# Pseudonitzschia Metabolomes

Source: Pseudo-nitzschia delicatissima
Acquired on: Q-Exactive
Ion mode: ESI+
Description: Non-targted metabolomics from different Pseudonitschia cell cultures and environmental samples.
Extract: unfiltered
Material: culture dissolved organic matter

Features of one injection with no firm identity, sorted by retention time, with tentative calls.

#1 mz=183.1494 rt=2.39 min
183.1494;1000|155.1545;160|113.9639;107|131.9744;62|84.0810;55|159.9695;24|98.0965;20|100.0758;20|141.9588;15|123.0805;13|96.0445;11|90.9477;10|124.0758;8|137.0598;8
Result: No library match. Formula: undetermined. Losses from the precursor: CO to 155.1545. Low-mass fragments fit 155.1545 C9H19N2+, 124.0758 C7H10NO+, 123.0805 C8H11O+, 100.0758 C5H10NO+, 98.0965 C6H12N+, 96.0445 C5H6NO+, 84.0810 C5H10N+. Possible markers: 84.0810 (lysine or pipecolate immonium).

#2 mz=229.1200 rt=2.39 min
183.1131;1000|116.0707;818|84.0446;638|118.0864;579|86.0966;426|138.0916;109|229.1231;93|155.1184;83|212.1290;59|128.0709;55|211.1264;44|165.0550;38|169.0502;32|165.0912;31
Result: Tentatively Pyroglutamylvaline, CC(C)C(NC(=O)C1CCC(=O)N1)C(=O)O or a related isomer (C10H16N2O4, [M+H]+). Likely class: Carboxylic acids and derivatives.
Chance of each structure for C10H16N2O4 [M+H]+: Pyroglutamylvaline, CC(C)C(NC(=O)C1CCC(=O)N1)C(=O)O 61%; 3-(3,6-dioxo-5-propan-2-ylpiperazin-2-yl)propanoic acid, CC(C)C1NC(=O)C(CCC(=O)O)NC1=O 4%; not listed 35%
Assigned peaks: 183.1131: C9H15N2O2+ loss of CH2O2; 155.1184: C8H15N2O+ loss of C2H2O3; 138.0916: C8H12NO+ loss of C2H5NO3; 128.0709: C6H10NO2+; 118.0864: C5H12NO2+; 116.0707: C5H10NO2+; 86.0966: C5H12N+; 84.0446: C4H6NO+

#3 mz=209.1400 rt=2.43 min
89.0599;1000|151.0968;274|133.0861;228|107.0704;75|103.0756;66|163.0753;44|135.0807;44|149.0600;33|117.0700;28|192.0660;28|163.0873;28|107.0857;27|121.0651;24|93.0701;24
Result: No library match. Formula: undetermined. Low-mass fragments fit 151.0968 C6H15O4+, 133.0861 C6H13O3+, 107.0704 C4H11O3+, 103.0756 C5H11O2+, 89.0599 C4H9O2+. Possible markers: 133.0861 (polyethylene glycol unit), 89.0599 (polyethylene glycol unit).

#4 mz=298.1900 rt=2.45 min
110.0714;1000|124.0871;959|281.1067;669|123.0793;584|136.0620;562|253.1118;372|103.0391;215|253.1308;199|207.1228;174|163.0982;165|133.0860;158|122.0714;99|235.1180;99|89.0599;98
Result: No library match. Formula: undetermined. Low-mass fragments fit 133.0860 C6H13O3+, 124.0871 C6H10N3+, 122.0714 C6H8N3+, 110.0714 C5H8N3+, 89.0599 C4H9O2+. Possible markers: 133.0860 (polyethylene glycol unit), 110.0714 (histidine immonium).

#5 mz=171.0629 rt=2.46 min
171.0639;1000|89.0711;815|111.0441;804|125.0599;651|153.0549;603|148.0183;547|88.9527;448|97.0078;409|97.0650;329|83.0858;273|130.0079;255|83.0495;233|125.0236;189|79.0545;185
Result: C6H12NaO4+; most likely C6H12O4 as [M+Na]+. No structure assigned.

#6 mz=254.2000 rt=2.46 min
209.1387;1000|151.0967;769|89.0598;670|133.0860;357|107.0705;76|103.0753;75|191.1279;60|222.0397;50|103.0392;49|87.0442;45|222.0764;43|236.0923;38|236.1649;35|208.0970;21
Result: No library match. Formula: undetermined.

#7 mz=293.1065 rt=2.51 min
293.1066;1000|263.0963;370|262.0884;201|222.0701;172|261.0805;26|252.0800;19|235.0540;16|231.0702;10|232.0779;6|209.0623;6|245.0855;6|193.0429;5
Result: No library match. Formula candidates: C13H17N4O2S+ (100% of fragment height). The first would be C13H16N4O2S as [M+H]+. Assuming C13H17N4O2S+: fragments: 263.0963 C12H15N4OS+, 261.0805 C12H13N4OS+, 252.0800 C11H14N3O2S+, 235.0540 C11H11N2O2S+, 222.0701 C10H12N3OS+. Losses from the precursor: CH2O to 263.0963.

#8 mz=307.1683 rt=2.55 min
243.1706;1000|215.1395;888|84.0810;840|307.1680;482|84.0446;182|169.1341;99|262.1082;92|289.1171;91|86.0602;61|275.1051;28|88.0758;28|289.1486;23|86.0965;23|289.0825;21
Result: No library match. Formula candidates: C13H27N2O4S+ (74% of fragment height). Low-mass fragments fit 169.1341 C9H17N2O+, 86.0602 C4H8NO+, 84.0810 C5H10N+, 84.0446 C4H6NO+. Possible markers: 84.0810 (lysine or pipecolate immonium), 84.0446 (glutamate or glutamine fragment).

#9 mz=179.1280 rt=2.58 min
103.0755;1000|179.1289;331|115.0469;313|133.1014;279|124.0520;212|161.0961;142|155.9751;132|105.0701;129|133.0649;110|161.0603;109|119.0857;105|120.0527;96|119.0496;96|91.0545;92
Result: C8H19O4+; most likely C8H18O4 as [M+H]+. No structure assigned.

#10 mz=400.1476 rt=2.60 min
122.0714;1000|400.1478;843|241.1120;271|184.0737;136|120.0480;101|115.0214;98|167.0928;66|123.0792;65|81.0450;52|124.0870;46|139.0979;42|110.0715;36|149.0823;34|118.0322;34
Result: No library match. Formula: undetermined. Low-mass fragments fit 122.0714 C6H8N3+, 81.0450 C4H5N2+.

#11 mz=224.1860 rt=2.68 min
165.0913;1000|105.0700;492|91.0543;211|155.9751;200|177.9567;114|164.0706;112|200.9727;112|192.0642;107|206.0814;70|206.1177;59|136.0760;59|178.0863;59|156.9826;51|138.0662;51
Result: Best ion formula, uncertain: C10H26NO4+. This spectrum alone may not be enough to confirm it.

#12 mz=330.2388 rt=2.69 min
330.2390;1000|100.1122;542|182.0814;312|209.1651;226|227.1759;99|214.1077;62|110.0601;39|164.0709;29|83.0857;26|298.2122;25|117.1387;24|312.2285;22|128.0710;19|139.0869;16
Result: C16H32N3O4+; most likely C16H31N3O4 as [M+H]+. No structure assigned. Likely class: Carboxylic acids and derivatives.
Assigned peaks: 330.2390: C16H32N3O4+ (precursor); 312.2285: C16H30N3O3+ loss of H2O; 298.2122: C15H28N3O3+ loss of CH4O; 227.1759: C12H23N2O2+; 214.1077: C10H16NO4+; 209.1651: C12H21N2O+; 164.0709: C9H10NO2+; 117.1387: C6H17N2+; 110.0601: C6H8NO+; 100.1122: C6H14N+; 83.0857: C6H11+

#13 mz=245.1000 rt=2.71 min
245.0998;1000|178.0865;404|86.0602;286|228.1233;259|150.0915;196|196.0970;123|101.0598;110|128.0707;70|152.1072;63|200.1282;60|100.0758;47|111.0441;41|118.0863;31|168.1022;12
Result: Ion formula C9H18NaO6+; adduct and structure open. This ion alone may not settle the call. Some main peaks are unassigned, so the spectrum may be mixed.

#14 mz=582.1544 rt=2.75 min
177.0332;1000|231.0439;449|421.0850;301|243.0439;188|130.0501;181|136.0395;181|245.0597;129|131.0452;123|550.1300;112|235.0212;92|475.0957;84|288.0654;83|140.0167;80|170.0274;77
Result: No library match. Formula candidates: C28H28N3O9S+ (100% of fragment height). Losses from the precursor: CH4O to 550.1300. Low-mass fragments fit 130.0501 C5H8NO3+.

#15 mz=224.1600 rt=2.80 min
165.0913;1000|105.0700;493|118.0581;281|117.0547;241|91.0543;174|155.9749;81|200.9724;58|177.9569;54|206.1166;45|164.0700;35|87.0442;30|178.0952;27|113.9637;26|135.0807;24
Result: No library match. Formula: undetermined.
